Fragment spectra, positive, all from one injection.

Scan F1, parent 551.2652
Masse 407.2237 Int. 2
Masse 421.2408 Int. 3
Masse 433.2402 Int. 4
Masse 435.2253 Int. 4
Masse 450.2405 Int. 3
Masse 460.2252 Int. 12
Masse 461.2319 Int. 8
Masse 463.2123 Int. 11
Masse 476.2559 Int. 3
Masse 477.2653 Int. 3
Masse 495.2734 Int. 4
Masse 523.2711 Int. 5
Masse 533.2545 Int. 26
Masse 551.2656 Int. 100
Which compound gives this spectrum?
C33H35N4O4+; most likely C33H34N4O4 as [M+H]+. No structure assigned. Class: Tetrapyrroles and derivatives. Confidence 0.74. Collision energy 27.5.
Peak assignments: 551.2656 C33H35N4O4+ precursor; 533.2545 C33H33N4O3+; 523.2711 C32H35N4O3+; 477.2653 C31H33N4O+; 463.2123 C29H27N4O2+; 461.2319 C27H31N3O4+•; 460.2252 C27H30N3O4+

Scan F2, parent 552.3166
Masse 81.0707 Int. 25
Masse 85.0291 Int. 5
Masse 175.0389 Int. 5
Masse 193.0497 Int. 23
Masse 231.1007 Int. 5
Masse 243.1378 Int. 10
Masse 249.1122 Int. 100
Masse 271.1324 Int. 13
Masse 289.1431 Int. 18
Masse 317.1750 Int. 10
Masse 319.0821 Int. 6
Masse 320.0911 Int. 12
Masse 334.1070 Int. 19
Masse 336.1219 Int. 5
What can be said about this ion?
Ion formula probably C29H46NO9+. Confidence 0.84. Collision energy 27.5.
Peak assignments: 317.1750 C19H25O4+; 289.1431 C17H21O4+; 271.1324 C17H19O3+; 249.1122 C14H17O4+; 243.1378 C16H19O2+; 193.0497 C10H9O4+; 175.0389 C10H7O3+; 85.0291 C4H5O2+; 81.0707 C6H9+

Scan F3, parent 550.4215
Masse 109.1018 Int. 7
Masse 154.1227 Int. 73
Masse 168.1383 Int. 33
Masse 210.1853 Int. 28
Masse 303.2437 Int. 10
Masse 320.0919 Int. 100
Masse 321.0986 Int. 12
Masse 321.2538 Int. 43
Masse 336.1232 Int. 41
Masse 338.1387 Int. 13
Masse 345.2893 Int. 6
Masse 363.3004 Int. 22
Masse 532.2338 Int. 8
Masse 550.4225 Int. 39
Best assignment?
Low-mass fragments fit 168.1383 C10H18NO+, 154.1227 C9H16NO+, 109.1018 C8H13+. No confident formula. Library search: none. Collision energy 27.5.

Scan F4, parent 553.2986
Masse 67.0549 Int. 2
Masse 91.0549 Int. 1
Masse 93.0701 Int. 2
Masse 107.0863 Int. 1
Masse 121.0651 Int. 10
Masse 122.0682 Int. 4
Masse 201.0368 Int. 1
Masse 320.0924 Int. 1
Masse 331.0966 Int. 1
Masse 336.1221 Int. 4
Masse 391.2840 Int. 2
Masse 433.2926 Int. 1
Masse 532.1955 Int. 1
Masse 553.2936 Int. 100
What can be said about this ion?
Low-mass fragments fit 121.0651 C8H9O+, 93.0701 C7H9+, 91.0549 C7H7+, 67.0549 C5H7+. No confident formula. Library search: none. Collision energy 27.5.

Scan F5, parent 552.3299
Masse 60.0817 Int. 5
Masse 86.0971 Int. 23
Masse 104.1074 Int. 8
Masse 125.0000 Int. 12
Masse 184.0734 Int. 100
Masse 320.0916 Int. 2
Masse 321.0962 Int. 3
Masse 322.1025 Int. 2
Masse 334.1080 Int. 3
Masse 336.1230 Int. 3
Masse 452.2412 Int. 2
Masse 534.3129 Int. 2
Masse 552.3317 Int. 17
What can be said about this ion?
A weak lead: LPC 18:2;O2, C26H50NO9P, [M+H]+. Confidence 0.89. Collision energy 27.5.
Peak assignments: 552.3317 C26H51NO9P+ precursor; 184.0734 C5H15NO4P+; 125.0000 C2H6O4P+; 104.1074 C5H14NO+; 86.0971 C5H12N+; 60.0817 C3H10N+

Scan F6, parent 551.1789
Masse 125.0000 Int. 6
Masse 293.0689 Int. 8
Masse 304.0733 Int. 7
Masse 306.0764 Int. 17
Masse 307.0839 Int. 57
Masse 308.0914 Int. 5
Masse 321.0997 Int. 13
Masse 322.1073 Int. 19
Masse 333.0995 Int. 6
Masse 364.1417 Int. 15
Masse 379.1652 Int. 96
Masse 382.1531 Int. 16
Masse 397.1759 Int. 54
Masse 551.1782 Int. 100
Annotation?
Tentative formulas, best first: C30H28N2NaO7+ (100% of fragment height). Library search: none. Collision energy 27.5.

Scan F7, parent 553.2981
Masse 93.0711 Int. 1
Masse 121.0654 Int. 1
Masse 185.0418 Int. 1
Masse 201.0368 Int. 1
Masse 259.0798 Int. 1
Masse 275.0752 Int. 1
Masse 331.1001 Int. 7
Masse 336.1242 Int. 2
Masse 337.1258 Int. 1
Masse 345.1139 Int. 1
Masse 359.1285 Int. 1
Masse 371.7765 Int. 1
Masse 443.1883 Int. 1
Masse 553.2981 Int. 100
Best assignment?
Low-mass fragments fit 121.0654 C8H9O+. No confident formula. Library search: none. Collision energy 27.5.

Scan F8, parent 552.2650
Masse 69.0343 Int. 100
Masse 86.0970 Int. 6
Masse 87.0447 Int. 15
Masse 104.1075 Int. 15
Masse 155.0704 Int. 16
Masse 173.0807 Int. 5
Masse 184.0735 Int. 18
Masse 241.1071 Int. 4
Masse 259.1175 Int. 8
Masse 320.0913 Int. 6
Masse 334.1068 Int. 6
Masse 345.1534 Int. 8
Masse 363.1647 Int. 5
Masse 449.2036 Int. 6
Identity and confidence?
[M+NH4]+ of C24H38O13, probably CC(O)CC(=O)OC(C)CC(=O)OC(C)CC(=O)OC(C)CC(=O)OC(C)CC(=O)OC(C)CC(=O)O. Class: Carboxylic acids and derivatives. Confidence 0.75. Collision energy 27.5.
Peak assignments: 449.2036 C20H33O11+; 363.1647 C16H27O9+; 345.1534 C16H25O8+; 259.1175 C12H19O6+; 241.1071 C12H17O5+; 184.0735 C9H12O4+•; 173.0807 C8H13O4+; 155.0704 C8H11O3+; 87.0447 C4H7O2+; 69.0343 C4H5O+
Chance of each structure for C24H38O13 [M+NH4]+: CC(O)CC(=O)OC(C)CC(=O)OC(C)CC(=O)OC(C)CC(=O)OC(C)CC(=O)OC(C)CC(=O)O 75%; none of these 25%

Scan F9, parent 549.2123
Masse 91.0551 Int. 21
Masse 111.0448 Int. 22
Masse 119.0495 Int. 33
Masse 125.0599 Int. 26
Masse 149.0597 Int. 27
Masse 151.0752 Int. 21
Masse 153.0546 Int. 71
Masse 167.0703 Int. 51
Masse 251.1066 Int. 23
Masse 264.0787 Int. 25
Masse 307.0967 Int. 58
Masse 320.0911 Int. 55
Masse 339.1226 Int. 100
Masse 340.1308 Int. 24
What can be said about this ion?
Ion formula probably C31H33O9+. Confidence 0.74. Collision energy 27.5.
Peak assignments: 340.1308 C20H20O5+•; 339.1226 C20H19O5+; 307.0967 C19H15O4+; 264.0787 C17H12O3+•; 251.1066 C17H15O2+; 167.0703 C9H11O3+; 153.0546 C8H9O3+; 151.0752 C9H11O2+; 149.0597 C9H9O2+; 125.0599 C7H9O2+; 119.0495 C8H7O+; 111.0448 C6H7O2+; 91.0551 C7H7+

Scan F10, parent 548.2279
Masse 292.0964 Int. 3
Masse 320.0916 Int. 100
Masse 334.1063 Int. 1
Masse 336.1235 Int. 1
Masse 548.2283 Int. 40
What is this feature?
Ion formula probably C31H34NO8+. Confidence 0.83. Collision energy 27.5.
Peak assignments: 548.2283 C31H34NO8+ precursor; 320.0916 C19H14NO4+

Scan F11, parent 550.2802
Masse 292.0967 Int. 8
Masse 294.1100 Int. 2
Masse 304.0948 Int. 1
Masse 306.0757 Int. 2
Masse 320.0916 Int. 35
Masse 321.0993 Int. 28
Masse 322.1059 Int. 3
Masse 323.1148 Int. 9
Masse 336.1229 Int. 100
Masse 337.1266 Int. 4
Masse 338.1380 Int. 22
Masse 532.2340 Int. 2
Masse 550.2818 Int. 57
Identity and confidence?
Tentative formulas, best first: C32H40NO7+ (91% of fragment height). Under C32H40NO7+: main product ions: 338.1380 C20H20NO4+, 336.1229 C20H18NO4+, 320.0916 C19H14NO4+, 292.0967 C18H14NO3+. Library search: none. Collision energy 27.5.

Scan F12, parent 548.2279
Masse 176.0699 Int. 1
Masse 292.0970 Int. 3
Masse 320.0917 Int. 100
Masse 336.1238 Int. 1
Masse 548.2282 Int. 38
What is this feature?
Ion formula probably C31H34NO8+. Confidence 0.83. Collision energy 27.5.
Peak assignments: 548.2282 C31H34NO8+ precursor; 320.0917 C19H14NO4+

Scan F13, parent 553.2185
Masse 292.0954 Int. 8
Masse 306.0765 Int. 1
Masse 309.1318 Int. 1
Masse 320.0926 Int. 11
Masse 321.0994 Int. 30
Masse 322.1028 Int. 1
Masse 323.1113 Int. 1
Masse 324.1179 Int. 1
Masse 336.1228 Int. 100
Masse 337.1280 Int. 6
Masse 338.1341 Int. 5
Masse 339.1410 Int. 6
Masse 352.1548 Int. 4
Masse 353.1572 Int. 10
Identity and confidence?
Tentative formulas, best first: C30H37N2O4S2+ (98% of fragment height). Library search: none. Collision energy 27.5.

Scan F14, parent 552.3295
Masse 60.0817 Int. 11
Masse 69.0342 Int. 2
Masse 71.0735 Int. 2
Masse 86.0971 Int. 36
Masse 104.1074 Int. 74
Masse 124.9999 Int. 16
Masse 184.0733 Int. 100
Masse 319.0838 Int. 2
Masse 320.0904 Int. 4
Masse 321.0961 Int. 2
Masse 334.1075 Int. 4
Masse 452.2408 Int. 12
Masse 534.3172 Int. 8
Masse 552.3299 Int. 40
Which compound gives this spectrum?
A weak lead: LPC 18:2;O2, C26H50NO9P, [M+H]+. Confidence 0.91. Collision energy 27.5.
Peak assignments: 552.3299 C26H51NO9P+ precursor; 534.3172 C26H49NO8P+; 452.2408 C20H39NO8P+; 184.0733 C5H15NO4P+; 124.9999 C2H6O4P+; 104.1074 C5H14NO+; 86.0971 C5H12N+; 60.0817 C3H10N+

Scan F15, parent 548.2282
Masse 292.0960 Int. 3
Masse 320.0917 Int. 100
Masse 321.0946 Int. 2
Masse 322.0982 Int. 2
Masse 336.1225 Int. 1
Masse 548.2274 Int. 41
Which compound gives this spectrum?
Ion formula probably C31H34NO8+. Confidence 0.83. Collision energy 27.5.
Peak assignments: 548.2274 C31H34NO8+ precursor; 320.0917 C19H14NO4+

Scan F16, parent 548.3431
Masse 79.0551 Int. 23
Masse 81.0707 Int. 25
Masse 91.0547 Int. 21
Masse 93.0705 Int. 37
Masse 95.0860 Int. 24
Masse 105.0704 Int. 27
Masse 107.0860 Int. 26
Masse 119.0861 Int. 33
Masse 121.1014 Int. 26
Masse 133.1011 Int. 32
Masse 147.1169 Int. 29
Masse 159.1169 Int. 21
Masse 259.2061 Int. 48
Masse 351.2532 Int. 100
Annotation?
A weak lead: MGMG 18:3;O, C27H46O10, [M+NH4]+. Confidence 0.54. Collision energy 27.5.
Peak assignments: 351.2532 C21H35O4+; 259.2061 C18H27O+; 159.1169 C12H15+; 147.1169 C11H15+; 133.1011 C10H13+; 121.1014 C9H13+; 119.0861 C9H11+; 107.0860 C8H11+; 105.0704 C8H9+; 95.0860 C7H11+; 93.0705 C7H9+; 91.0547 C7H7+; 81.0707 C6H9+; 79.0551 C6H7+

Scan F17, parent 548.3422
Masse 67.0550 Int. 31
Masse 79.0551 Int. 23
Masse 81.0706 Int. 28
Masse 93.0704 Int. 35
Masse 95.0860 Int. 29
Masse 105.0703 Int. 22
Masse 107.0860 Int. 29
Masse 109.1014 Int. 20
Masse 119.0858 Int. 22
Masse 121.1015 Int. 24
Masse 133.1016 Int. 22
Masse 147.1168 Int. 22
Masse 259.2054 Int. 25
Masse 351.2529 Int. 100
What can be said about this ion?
A weak lead: MGMG 18:3;O, C27H46O10, [M+NH4]+. Confidence 0.55. Collision energy 27.5.
Peak assignments: 351.2529 C21H35O4+; 259.2054 C18H27O+; 147.1168 C11H15+; 133.1016 C10H13+; 121.1015 C9H13+; 119.0858 C9H11+; 109.1014 C8H13+; 107.0860 C8H11+; 105.0703 C8H9+; 95.0860 C7H11+; 93.0704 C7H9+; 81.0706 C6H9+; 79.0551 C6H7+; 67.0550 C5H7+

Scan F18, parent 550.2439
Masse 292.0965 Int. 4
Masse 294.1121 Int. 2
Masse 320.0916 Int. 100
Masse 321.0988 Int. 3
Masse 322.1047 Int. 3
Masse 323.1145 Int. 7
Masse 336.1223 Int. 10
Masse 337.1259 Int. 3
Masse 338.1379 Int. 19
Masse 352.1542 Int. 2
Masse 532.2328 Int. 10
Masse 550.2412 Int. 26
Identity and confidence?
Tentative formulas, best first: C31H36NO8+ (95% of fragment height). Under C31H36NO8+: fragments: 532.2328 C31H34NO7+, 338.1379 C20H20NO4+, 336.1223 C20H18NO4+, 320.0916 C19H14NO4+. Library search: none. Collision energy 27.5.

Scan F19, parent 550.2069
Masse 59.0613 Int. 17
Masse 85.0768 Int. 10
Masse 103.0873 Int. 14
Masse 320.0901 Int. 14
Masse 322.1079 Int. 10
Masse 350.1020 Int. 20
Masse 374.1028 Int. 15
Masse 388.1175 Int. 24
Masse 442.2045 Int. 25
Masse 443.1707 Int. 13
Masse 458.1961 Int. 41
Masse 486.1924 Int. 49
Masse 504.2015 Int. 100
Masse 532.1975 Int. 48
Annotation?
Losses from the precursor: H2O to 532.1975, CH2O2 to 504.2015, CH2O2 + H2O to 486.1924. Low-mass fragments fit 103.0873 C4H11N2O+, 85.0768 C4H9N2+. Tentative formulas, best first: C22H36N3O11S+ (95% of fragment height). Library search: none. Collision energy 27.5.

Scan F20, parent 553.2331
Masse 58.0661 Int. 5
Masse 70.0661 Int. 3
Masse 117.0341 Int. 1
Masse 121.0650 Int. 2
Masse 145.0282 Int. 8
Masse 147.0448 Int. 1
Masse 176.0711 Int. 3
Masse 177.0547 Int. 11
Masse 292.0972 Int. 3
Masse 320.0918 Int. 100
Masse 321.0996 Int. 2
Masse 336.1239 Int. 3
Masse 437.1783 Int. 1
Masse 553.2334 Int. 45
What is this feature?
Tentative formulas, best first: C33H33N2O6+ (88% of fragment height). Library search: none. Collision energy 27.5.

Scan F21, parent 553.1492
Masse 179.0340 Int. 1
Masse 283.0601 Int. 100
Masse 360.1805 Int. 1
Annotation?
Ion formula probably C32H25O9+. Confidence 0.86. Collision energy 27.5.
Peak assignments: 283.0601 C16H11O5+

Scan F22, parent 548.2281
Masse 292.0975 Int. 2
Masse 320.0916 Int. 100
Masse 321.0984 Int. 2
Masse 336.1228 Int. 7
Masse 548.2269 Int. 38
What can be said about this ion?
Ion formula probably C31H34NO8+. Confidence 0.83. Collision energy 27.5.
Peak assignments: 548.2269 C31H34NO8+ precursor; 336.1228 C20H18NO4+; 320.0916 C19H14NO4+

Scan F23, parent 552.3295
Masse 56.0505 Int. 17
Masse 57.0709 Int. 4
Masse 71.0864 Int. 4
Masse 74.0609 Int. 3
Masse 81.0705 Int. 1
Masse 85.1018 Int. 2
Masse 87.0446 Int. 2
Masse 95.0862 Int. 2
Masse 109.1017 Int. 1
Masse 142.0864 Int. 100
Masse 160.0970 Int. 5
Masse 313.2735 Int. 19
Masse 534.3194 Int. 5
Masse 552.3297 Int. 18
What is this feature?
Tentative formulas, best first: C26H51NO9P+ (72% of fragment height); C31H47NNaO6+ (72% of fragment height). Top candidate: [M+H]+ of C26H50NO9P. Under C26H51NO9P+: assigned ions: 534.3194 C26H49NO8P+, 313.2735 C19H37O3+, 160.0970 C7H14NO3+, 142.0864 C7H12NO2+, 57.0709 C4H9+, 56.0505 C3H6N+. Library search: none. Collision energy 27.5.

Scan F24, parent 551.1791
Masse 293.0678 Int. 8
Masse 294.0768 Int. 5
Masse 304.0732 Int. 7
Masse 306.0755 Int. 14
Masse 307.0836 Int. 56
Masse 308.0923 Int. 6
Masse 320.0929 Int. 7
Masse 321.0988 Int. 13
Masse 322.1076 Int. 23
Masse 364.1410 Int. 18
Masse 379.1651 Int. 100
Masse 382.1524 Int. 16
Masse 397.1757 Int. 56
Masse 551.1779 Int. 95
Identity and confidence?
Tentative formulas, best first: C30H28N2NaO7+ (100% of fragment height). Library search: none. Collision energy 27.5.

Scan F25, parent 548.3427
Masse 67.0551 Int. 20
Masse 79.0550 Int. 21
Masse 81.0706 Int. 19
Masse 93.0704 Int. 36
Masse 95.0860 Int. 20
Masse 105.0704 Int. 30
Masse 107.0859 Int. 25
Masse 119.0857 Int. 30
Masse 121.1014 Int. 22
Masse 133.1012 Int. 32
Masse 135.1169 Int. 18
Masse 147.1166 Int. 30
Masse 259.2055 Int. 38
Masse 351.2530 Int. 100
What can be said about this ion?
A weak lead: MGMG 18:3;O, C27H46O10, [M+NH4]+. Confidence 0.54. Collision energy 27.5.
Peak assignments: 351.2530 C21H35O4+; 259.2055 C18H27O+; 147.1166 C11H15+; 135.1169 C10H15+; 133.1012 C10H13+; 121.1014 C9H13+; 119.0857 C9H11+; 107.0859 C8H11+; 105.0704 C8H9+; 95.0860 C7H11+; 93.0704 C7H9+; 81.0706 C6H9+; 79.0550 C6H7+; 67.0551 C5H7+

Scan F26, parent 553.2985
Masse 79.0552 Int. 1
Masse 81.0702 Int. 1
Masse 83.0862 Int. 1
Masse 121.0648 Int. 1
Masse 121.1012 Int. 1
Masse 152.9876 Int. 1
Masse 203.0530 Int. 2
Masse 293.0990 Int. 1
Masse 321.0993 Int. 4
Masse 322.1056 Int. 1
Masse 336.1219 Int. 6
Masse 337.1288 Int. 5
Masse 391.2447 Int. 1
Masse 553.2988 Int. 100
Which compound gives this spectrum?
Losses from the precursor: C6H10O5 to 391.2447. Low-mass fragments fit 121.1012 C9H13+, 121.0648 C8H9O+, 83.0862 C6H11+, 81.0702 C6H9+. No confident formula. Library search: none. Collision energy 27.5.

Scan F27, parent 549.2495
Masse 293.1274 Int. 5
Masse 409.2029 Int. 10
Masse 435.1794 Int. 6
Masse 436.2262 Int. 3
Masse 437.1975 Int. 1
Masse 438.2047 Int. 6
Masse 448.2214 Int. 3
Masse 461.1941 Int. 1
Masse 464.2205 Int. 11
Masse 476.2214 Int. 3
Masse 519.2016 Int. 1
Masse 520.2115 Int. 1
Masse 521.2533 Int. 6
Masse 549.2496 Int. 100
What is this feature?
C33H33N4O4+; most likely C33H32N4O4 as [M+H]+. No structure assigned. Confidence 0.86. Collision energy 27.5.
Peak assignments: 549.2496 C33H33N4O4+ precursor; 521.2533 C32H33N4O3+; 520.2115 C31H28N4O4+•; 519.2016 C31H27N4O4+; 476.2214 C32H30NO3+; 438.2047 C27H26N4O2+•; 437.1975 C27H25N4O2+; 409.2029 C26H25N4O+

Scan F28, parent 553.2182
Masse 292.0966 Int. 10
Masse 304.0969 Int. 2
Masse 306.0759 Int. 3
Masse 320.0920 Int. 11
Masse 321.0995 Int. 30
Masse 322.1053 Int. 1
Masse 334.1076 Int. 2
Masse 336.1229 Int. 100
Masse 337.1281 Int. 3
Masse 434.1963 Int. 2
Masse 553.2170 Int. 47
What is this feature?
Tentative formulas, best first: C29H33N2O9+ (100% of fragment height). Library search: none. Collision energy 27.5.

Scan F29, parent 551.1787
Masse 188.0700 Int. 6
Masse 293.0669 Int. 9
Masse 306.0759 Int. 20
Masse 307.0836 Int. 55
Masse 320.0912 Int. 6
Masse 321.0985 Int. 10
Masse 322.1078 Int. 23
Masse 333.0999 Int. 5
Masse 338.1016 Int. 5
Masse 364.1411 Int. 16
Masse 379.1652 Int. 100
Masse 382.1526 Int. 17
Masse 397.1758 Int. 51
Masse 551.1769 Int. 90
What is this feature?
Tentative formulas, best first: C30H28N2NaO7+ (100% of fragment height). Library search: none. Collision energy 27.5.

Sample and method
Source given for the study: Coptis chinensis
MS platform: Q Exactive
Study: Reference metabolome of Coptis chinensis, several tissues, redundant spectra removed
